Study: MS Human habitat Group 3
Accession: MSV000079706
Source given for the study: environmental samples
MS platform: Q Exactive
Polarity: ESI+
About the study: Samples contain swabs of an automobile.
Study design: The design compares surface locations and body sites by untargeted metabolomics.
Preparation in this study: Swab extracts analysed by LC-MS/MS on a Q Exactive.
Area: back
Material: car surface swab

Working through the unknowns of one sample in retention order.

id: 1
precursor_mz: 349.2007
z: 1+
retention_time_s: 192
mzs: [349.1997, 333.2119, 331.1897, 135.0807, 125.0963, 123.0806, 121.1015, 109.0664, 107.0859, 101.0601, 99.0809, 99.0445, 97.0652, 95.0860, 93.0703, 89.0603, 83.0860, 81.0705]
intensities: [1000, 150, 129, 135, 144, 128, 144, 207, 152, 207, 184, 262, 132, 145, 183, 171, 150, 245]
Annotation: Ion formula C20H29O5+; adduct and structure open. This scan alone may not settle the call.
Peak formulas, by exact mass: m/z 81.0705 C6H9+ | m/z 83.0860 C6H11+ | m/z 93.0703 C7H9+ | m/z 95.0860 C7H11+ | m/z 97.0652 C6H9O+ | m/z 99.0445 C5H7O2+ | m/z 99.0809 C6H11O+ | m/z 101.0601 C5H9O2+ | m/z 107.0859 C8H11+ | m/z 121.1015 C9H13+ | m/z 123.0806 C8H11O+ | m/z 125.0963 C8H13O+ | m/z 135.0807 C9H11O+ | m/z 331.1897 C20H27O4+ (loss of H2O) | m/z 349.1997 precursor

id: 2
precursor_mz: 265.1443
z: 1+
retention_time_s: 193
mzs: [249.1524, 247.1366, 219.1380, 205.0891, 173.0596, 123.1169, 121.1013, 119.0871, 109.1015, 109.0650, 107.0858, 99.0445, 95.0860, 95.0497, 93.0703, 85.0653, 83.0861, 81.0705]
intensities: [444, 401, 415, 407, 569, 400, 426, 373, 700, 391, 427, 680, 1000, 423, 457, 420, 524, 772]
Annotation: Losses from the precursor: C6H10O4 to 119.0871. Formula candidates: C15H21O4+ (score 0.73, explains 76%). If C15H21O4+: main product ions: 219.1380 C14H19O2+, 123.1169 C9H15+, 121.1013 C9H13+, 109.1015 C8H13+, 109.0650 C7H9O+, 107.0858 C8H11+, 99.0445 C5H7O2+, 95.0860 C7H11+, 95.0497 C6H7O+, 93.0703 C7H9+, 85.0653 C5H9O+, 83.0861 C6H11+, 81.0705 C6H9+. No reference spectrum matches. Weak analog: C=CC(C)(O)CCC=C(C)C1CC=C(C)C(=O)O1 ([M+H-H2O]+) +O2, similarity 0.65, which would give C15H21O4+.

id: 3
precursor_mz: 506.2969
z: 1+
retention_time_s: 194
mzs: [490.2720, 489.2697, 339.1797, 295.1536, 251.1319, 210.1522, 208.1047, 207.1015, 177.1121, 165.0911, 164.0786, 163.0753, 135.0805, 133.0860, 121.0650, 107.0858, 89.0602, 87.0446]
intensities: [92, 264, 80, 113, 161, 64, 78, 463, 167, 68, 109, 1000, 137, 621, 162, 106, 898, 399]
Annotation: Tentatively CC(=O)c1ccc(OCCOCCOCCOCCOCCOCCOCCOCCO)cc1 or a related isomer (C24H40O10, [M+NH4]+).
Chance of each structure for C24H40O10 [M+NH4]+: CC(=O)c1ccc(OCCOCCOCCOCCOCCOCCOCCOCCO)cc1, p=0.31 | none of these, p=0.69
Peak formulas, by exact mass: m/z 87.0446 C4H7O2+ | m/z 89.0602 C4H9O2+ | m/z 107.0858 C8H11+ | m/z 121.0650 C8H9O+ | m/z 135.0805 C9H11O+ | m/z 163.0753 C10H11O2+ | m/z 165.0911 C10H13O2+ | m/z 177.1121 C8H17O4+ | m/z 207.1015 C12H15O3+ | m/z 251.1319 C17H17NO+• | m/z 489.2697 C24H41O10+ (loss of NH3)

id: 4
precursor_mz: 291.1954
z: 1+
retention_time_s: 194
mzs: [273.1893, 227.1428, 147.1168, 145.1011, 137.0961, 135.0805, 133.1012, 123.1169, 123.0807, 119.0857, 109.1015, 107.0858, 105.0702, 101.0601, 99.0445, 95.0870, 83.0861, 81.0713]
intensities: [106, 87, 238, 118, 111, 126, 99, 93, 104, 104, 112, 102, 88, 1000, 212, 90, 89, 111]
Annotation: C18H27O3+; most likely C18H26O3 as [M+H]+. No structure assigned.
Peak formulas, by exact mass: m/z 83.0861 C6H11+ | m/z 99.0445 C5H7O2+ (loss of C13H20O) | m/z 101.0601 C5H9O2+ (loss of C13H18O) | m/z 105.0702 C8H9+ (loss of C10H18O3) | m/z 107.0858 C8H11+ (loss of C10H16O3) | m/z 109.1015 C8H13+ (loss of C10H14O3) | m/z 119.0857 C9H11+ (loss of C9H16O3) | m/z 123.0807 C8H11O+ (loss of C10H16O2) | m/z 123.1169 C9H15+ (loss of C9H12O3) | m/z 135.0805 C9H11O+ (loss of C9H16O2) | m/z 137.0961 C9H13O+ (loss of C9H14O2) | m/z 145.1011 C11H13+ (loss of C7H14O3) | m/z 147.1168 C11H15+ (loss of C7H12O3) | m/z 227.1428 C16H19O+ (loss of C2H8O2)

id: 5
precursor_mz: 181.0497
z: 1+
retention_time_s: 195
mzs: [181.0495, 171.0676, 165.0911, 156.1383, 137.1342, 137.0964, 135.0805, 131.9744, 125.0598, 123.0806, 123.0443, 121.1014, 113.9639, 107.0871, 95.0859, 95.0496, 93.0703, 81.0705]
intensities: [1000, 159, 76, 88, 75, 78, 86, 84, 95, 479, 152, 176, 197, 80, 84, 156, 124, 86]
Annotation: Ion formula C9H9O4+; adduct and structure open.

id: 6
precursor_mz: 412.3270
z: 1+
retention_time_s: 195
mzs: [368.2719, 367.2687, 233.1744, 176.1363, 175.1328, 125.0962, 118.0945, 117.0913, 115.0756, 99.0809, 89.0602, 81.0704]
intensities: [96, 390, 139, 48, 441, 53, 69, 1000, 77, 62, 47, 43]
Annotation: Ion formula probably C20H46NO7+.
Chance of each structure for C20H42O7 [M+NH4]+: CCOCC(C)OCC(C)OCC(C)OCC(C)OCC(C)OCC(C)O, p=0.21 | CCOC(C)COC(C)COC(C)COC(C)COC(C)COC(C)CO, p=0.09 | none of these, p=0.70
Peak formulas, by exact mass: m/z 81.0704 C6H9+ | m/z 89.0602 C4H9O2+ | m/z 99.0809 C6H11O+ | m/z 115.0756 C6H11O2+ | m/z 117.0913 C6H13O2+ | m/z 125.0962 C8H13O+ | m/z 175.1328 C9H19O3+ | m/z 367.2687 C18H39O7+ (loss of C2H7N)

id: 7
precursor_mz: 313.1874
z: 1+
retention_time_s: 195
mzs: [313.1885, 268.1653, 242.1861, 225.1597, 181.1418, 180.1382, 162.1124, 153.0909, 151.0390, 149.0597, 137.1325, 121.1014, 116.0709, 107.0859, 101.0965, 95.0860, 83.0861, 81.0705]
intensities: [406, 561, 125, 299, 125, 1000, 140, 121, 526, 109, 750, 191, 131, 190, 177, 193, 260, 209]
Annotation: Losses from the precursor: CH3NO to 268.1653. Small ions: 137.1325 C10H17+, 121.1014 C9H13+, 116.0709 C5H10NO2+, 107.0859 C8H11+, 101.0965 C6H13O+, 95.0860 C7H11+, 83.0861 C6H11+, 81.0705 C6H9+. Formula candidates: C14H25N4O4+ (score 0.22, explains 93%). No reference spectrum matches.

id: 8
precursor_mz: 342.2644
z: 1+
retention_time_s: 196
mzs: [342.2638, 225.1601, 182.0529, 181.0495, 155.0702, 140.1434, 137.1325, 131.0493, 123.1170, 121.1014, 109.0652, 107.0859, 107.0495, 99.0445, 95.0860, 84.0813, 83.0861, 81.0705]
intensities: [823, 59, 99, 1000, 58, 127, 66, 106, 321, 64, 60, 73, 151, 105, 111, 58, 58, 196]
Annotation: Ion formula probably C19H36NO4+.
Peak formulas, by exact mass: m/z 81.0705 C6H9+ | m/z 83.0861 C6H11+ | m/z 84.0813 C5H10N+ | m/z 95.0860 C7H11+ | m/z 99.0445 C5H7O2+ | m/z 107.0495 C7H7O+ | m/z 107.0859 C8H11+ | m/z 109.0652 C7H9O+ | m/z 121.1014 C9H13+ | m/z 123.1170 C9H15+ | m/z 131.0493 C9H7O+ | m/z 137.1325 C10H17+ | m/z 140.1434 C9H18N+ | m/z 155.0702 C8H11O3+ (loss of C11H25NO) | m/z 342.2638 precursor
